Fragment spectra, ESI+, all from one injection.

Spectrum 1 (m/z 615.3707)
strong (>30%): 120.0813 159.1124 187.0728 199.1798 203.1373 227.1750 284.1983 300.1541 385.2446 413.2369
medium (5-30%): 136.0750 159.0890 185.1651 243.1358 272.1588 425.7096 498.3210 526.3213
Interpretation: No confident match or formula. tR 267 s.

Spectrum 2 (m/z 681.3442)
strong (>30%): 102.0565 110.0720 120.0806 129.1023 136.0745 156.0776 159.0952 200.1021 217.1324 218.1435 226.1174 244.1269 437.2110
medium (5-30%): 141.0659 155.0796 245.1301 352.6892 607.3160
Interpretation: Not annotated. tR 253 s.

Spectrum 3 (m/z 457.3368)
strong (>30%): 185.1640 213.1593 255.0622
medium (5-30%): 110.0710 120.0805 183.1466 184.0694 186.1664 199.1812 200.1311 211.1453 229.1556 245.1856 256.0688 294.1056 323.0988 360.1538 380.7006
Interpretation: Unknown. tR 277 s.

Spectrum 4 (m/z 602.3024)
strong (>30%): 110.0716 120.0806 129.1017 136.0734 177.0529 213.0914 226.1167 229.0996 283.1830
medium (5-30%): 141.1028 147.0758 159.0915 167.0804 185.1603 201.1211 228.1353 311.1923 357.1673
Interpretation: Small ions: 159.0915 C10H11N2+, 147.0758 C5H11N2O3+, 141.1028 C7H13N2O+. Commonly read as 159.0915 (tryptophan immonium), though other structures fit. tR 256 s.

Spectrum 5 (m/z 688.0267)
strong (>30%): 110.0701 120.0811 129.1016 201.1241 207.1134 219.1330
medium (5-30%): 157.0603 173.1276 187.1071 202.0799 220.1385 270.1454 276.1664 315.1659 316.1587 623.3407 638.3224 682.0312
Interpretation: Small ions: 157.0603 C6H9N2O3+. tR 253 s.

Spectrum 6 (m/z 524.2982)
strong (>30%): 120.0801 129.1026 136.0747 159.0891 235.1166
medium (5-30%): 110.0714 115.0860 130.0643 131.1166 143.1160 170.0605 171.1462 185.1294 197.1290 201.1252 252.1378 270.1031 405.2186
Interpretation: Small ions: 130.0643 C9H8N+, 115.0860 C5H11N2O+. Commonly read as 130.0643 (indole methylene), though other structures fit. tR 260 s.

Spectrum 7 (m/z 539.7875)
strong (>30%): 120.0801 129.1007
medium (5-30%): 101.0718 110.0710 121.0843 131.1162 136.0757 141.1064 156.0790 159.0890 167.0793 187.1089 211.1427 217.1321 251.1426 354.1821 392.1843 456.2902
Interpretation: Small ions: 101.0718 C4H9N2O+. tR 259 s.

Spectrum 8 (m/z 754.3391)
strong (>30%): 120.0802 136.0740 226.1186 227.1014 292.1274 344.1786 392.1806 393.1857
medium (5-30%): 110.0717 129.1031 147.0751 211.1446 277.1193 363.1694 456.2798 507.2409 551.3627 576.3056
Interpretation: Small ions: 147.0751 C5H11N2O3+. tR 269 s.

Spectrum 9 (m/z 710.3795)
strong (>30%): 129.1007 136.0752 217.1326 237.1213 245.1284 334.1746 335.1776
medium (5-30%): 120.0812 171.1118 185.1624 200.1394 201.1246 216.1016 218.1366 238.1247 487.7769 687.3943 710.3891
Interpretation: Unknown. tR 260 s.

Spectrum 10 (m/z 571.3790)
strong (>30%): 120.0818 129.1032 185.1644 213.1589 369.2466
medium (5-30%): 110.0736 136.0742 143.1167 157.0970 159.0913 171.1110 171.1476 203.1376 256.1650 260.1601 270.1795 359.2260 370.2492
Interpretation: Small ions: 159.0913 C10H11N2+. Commonly read as 159.0913 (tryptophan immonium), though other structures fit. tR 255 s.

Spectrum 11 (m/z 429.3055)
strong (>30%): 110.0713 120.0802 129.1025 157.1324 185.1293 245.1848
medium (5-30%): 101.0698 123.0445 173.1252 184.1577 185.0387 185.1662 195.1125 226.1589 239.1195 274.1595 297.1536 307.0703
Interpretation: Small ions: 123.0445 C7H7O2+, 101.0698 C4H9N2O+. tR 261 s.

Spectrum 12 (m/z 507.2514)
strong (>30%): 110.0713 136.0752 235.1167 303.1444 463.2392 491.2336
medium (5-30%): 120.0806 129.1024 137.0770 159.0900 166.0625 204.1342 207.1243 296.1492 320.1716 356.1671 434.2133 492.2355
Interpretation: No confident match or formula. tR 258 s.

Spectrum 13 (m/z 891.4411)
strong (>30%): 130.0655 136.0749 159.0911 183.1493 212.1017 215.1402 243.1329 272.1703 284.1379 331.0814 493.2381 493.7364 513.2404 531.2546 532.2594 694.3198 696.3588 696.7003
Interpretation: Small ions: 159.0911 C10H11N2+, 130.0655 C9H8N+. Commonly read as 159.0911 (tryptophan immonium), 130.0655 (indole methylene), though other structures fit. tR 261 s.

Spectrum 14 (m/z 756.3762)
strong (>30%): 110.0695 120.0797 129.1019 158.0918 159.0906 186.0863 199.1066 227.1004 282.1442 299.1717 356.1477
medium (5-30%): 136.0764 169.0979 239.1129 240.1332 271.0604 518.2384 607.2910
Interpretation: Small ions: 158.0918 C6H12N3O2+, 136.0764 C8H10NO+. Commonly read as 136.0764 (tyrosine immonium), though other structures fit. tR 278 s.

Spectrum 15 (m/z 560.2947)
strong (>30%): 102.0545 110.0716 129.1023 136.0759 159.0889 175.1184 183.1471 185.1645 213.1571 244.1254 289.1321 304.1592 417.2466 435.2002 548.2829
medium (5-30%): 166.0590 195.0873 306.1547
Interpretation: Small ions: 136.0759 C8H10NO+, 102.0545 C4H8NO2+. Commonly read as 136.0759 (tyrosine immonium), though other structures fit. tR 265 s.

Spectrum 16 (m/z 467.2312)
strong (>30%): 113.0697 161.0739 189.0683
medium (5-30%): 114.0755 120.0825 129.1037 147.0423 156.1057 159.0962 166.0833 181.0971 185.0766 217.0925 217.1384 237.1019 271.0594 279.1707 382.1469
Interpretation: Best ion formula, uncertain: C22H35N4O5S+. Confidence 0.56. tR 270 s.
Candidates for C22H34N4O5S [M+H]+, with the chance of each: CNC(=O)NC(CCSC)C(=O)NC(CC(C)C)C(=O)NC(Cc1ccccc1)C(=O)O (20%) | CSCCC(NC(=O)CN)C(=O)NC(CC(C)C)C(=O)NC(Cc1ccccc1)C(=O)O (in silico) (3%) | none of these (77%)
Peak assignments: m/z 113.0697 C5H9N2O+ | m/z 147.0423 C7H5N3O+• | m/z 161.0739 C6H13N2OS+ | m/z 181.0971 C9H13N2O2+ | m/z 217.0925 C7H13N4O4+ | m/z 279.1707 C15H23N2O3+

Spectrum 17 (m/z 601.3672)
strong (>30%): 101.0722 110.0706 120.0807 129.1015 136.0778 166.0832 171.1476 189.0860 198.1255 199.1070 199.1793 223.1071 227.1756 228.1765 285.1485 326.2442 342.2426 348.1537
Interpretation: Small ions: 110.0706 C5H8N3+. Commonly read as 110.0706 (histidine immonium), though other structures fit. tR 268 s.

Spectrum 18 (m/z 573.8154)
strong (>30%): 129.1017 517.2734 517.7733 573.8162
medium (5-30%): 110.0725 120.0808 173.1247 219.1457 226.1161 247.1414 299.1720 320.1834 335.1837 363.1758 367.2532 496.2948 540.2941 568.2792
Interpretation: Unknown. tR 266 s.

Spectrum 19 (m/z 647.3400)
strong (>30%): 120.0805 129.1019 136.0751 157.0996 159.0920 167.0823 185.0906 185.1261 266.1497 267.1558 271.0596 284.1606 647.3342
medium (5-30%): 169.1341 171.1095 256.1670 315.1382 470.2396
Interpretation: Small ions: 169.1341 C9H17N2O+. tR 274 s.

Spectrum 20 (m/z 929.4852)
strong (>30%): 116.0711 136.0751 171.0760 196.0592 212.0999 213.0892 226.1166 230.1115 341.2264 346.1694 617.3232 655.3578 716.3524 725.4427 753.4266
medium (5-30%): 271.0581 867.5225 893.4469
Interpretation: Small ions: 171.0760 C7H11N2O3+, 116.0711 C5H10NO2+. tR 273 s.

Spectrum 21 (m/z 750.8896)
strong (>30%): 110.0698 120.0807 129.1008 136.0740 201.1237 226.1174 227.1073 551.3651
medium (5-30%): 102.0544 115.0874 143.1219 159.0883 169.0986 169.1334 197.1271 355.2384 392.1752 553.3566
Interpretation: Small ions: 115.0874 C5H11N2O+, 102.0544 C4H8NO2+. tR 272 s.

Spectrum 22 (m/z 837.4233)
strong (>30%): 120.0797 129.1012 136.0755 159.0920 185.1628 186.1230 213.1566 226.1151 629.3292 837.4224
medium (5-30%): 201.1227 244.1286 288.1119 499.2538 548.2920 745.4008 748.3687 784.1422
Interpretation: No confident match or formula. tR 264 s.

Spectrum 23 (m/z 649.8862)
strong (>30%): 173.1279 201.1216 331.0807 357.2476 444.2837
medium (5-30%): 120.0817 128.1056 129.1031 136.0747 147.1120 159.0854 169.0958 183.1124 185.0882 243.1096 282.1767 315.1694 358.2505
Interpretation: Small ions: 147.1120 C6H15N2O2+. tR 262 s.

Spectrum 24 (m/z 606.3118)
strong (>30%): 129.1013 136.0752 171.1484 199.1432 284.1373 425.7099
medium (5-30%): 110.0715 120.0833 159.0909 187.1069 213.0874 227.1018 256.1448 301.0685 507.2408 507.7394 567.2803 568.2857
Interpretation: Small ions: 159.0909 C10H11N2+. Commonly read as 159.0909 (tryptophan immonium), though other structures fit. tR 259 s.

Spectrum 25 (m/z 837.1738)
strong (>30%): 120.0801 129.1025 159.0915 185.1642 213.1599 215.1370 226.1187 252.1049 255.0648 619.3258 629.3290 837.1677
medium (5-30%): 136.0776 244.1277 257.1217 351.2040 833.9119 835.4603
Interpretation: Small ions: 159.0915 C10H11N2+. Commonly read as 159.0915 (tryptophan immonium), though other structures fit. tR 265 s.

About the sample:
Sample origin: Mus musculus
MS platform: maXis
Preparation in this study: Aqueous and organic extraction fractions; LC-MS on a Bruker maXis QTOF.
Extract: aqueous
Project: Mouse dataset
Keywords: Mouse
